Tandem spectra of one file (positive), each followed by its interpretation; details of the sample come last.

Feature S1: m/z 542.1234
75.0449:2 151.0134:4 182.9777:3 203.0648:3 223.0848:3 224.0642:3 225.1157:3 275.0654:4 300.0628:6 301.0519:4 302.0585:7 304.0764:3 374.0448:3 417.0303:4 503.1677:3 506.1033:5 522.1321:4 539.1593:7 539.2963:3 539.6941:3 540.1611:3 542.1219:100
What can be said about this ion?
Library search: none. No confident formula. Precursor loses 2 H2O to 506.1033. Elutes at 810 s.

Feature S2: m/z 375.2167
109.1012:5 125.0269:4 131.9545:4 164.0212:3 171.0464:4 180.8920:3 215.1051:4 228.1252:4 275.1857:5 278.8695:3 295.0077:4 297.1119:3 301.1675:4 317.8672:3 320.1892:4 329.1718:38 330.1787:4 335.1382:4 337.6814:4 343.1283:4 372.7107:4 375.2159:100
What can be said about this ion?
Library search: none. No confident formula. Precursor loses C2H6O to 329.1718. Elutes at 454 s.

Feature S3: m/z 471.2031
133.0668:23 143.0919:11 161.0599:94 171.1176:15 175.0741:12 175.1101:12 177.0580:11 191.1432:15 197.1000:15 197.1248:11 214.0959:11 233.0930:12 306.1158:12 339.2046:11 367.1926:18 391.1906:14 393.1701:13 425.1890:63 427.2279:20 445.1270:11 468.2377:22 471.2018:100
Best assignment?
Tentatively Limonin, CC1(C)OC2CC(=O)OCC23C1CC(=O)C1(C)C3CCC2(C)C(c3ccoc3)OC(=O)C3OC321 (C26H30O8, [M+H]+). Elutes at 293 s.

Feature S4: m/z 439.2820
82.0718:15 95.0823:13 98.9749:14 127.0174:16 155.0146:11 183.0398:44[C5H12O5P+] 204.0843:7 267.1928:8 277.8599:8 283.1577:14 309.0703:11 313.2725:100[C19H37O3+] 323.0149:9 365.1375:7 374.8804:10 374.9344:15 395.0756:14 396.9401:12 419.2460:14 421.2534:7 421.8405:7 434.9339:8
Identity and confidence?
Ion formula probably C21H44O7P+. Class: Glycerophospholipids. Estimated probability 0.58. Elutes at 516 s.
Candidates for C21H43O7P [M+H]+, with the chance of each: CCCCCCCCCCCCCCCC(=O)OCC(O)COP(=O)(O)OCC: 0.39; CCCCCCCCCCCCCCCC(=O)OCC(O)COP(=O)(OC)OC: 0.05; none of these: 0.56

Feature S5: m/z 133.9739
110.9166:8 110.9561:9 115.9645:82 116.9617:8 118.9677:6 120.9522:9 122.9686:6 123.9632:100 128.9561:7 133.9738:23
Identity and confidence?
Likely inorganic or metal-containing ion. Estimated probability 0.80. Elutes at 879 s.

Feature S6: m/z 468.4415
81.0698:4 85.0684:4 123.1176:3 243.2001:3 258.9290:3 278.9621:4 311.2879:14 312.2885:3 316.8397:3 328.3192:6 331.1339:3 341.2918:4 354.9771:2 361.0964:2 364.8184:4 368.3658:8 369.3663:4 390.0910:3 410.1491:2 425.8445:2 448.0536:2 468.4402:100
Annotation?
Ion formula probably C29H58NO3+. Elutes at 567 s.

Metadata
Organism: Citrus sinensis
Mass spectrometer: maXis 4G
Study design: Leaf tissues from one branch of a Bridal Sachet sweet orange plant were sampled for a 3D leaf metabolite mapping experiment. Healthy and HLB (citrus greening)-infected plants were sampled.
Run details: material: leaf; extract: ethanol (100%)
Dataset: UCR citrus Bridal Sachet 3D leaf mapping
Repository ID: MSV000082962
